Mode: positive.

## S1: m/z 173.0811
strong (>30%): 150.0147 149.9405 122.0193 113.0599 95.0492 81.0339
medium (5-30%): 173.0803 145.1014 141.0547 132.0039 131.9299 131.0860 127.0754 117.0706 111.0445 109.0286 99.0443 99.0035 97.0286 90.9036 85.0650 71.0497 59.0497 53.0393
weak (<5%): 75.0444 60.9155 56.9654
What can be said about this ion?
Ion formula probably C8H13O4+. Retention time: 236 s.

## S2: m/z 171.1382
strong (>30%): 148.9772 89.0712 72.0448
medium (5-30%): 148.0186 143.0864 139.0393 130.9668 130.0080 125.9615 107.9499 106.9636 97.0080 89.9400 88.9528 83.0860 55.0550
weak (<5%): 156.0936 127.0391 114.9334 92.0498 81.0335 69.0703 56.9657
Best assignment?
Composition C10H19O2+; not identified further. This scan alone may not settle the call. Much of the strong signal is not assigned to this ion. Retention time: 229 s.

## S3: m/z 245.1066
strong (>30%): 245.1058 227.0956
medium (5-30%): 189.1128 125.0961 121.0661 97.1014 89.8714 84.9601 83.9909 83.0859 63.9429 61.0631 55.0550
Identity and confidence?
Ion formula probably C9H17N4O2S+. (p = 0.51). Retention time: 229 s.
Candidates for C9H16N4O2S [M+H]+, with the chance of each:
- 8-(5-sulfanylidene-2H-tetrazol-1-yl)octanoic acid, O=C(O)CCCCCCCn1[nH]nnc1=S 0.34
- not listed 0.66
Annotated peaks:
- 55.0550 = C4H7+
- 83.0859 = C6H11+
- 83.9909 = C3H2NS+
- 97.1014 = C7H13+
- 227.0956 = C9H15N4OS+ (H2O lost)
- 245.1058 = precursor

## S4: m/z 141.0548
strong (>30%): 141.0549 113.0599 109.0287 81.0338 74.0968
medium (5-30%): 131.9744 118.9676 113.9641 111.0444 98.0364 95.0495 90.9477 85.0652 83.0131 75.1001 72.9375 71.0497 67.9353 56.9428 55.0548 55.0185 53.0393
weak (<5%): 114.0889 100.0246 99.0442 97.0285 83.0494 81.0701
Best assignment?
Ion C7H9O3+, likely [M+H]+ of C7H8O3; structure open. (p = 0.81). Retention time: 241 s.
Annotated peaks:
- 53.0393 = C4H5+ (C3H4O3 lost)
- 55.0185 = C3H3O+ (C4H6O2 lost)
- 55.0548 = C4H7+ (C3H2O3 lost)
- 71.0497 = C4H7O+ (C3H2O2 lost)
- 81.0338 = C5H5O+ (C2H4O2 lost)
- 83.0131 = C4H3O2+ (C3H6O lost)
- 85.0652 = C5H9O+ (C2O2 lost)
- 95.0495 = C6H7O+ (CH2O2 lost)
- 109.0287 = C6H5O2+ (CH4O lost)
- 111.0444 = C6H7O2+ (CH2O lost)
- 113.0599 = C6H9O2+ (CO lost)
- 141.0549 = precursor

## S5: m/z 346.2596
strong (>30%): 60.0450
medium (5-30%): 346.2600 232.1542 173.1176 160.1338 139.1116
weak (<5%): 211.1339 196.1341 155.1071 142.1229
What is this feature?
Ion formula probably C18H36NO5+. This scan alone may not settle the call. (p = 0.75). Retention time: 228 s.
Annotated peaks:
- 60.0450 = C2H6NO+
- 139.1116 = C9H15O+
- 160.1338 = C8H18NO2+
- 173.1176 = C9H17O3+
- 232.1542 = C11H22NO4+
- 346.2600 = precursor

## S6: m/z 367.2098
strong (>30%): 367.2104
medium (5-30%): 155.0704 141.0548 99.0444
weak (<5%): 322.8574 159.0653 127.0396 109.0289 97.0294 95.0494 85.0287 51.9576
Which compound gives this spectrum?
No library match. Formula candidates: C18H32NaO6+, score 0.17. Fragments with one fitting formula: 127.0396 C6H7O3+, 109.0289 C6H5O2+, 99.0444 C5H7O2+, 97.0294 C5H5O2+, 85.0287 C4H5O2+. Retention time: 240 s.

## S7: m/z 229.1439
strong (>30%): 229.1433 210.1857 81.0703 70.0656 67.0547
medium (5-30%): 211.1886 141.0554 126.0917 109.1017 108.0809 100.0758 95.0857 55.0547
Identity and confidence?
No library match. No confident formula. Fragments with one fitting formula: 141.0554 C7H9O3+, 109.1017 C8H13+, 108.0809 C7H10N+, 95.0857 C7H11+, 81.0703 C6H9+, 70.0656 C4H8N+, 67.0547 C5H7+, 55.0547 C4H7+. Commonly read as 70.0656 (proline immonium), though other structures fit. Retention time: 242 s.

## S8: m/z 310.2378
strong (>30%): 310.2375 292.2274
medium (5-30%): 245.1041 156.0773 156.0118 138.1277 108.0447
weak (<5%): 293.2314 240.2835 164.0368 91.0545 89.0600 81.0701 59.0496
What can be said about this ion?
Composition C18H32NO3+; not identified further. This scan alone may not settle the call. (p = 0.93). Retention time: 227 s.
Annotated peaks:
- 81.0701 = C6H9+
- 108.0447 = C6H6NO+
- 138.1277 = C9H16N+
- 292.2274 = C18H30NO2+ (H2O lost)
- 310.2375 = precursor

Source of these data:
Organism: Homo sapiens
MS platform: Q Exactive
Preparation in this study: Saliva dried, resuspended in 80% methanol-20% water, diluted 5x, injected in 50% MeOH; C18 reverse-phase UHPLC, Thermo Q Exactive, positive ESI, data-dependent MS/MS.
Material: saliva
Time: 16:00 h
Extract: 80% methanol
Project: SEED - Saliva Dataset
Tags: saliva, human, SEED
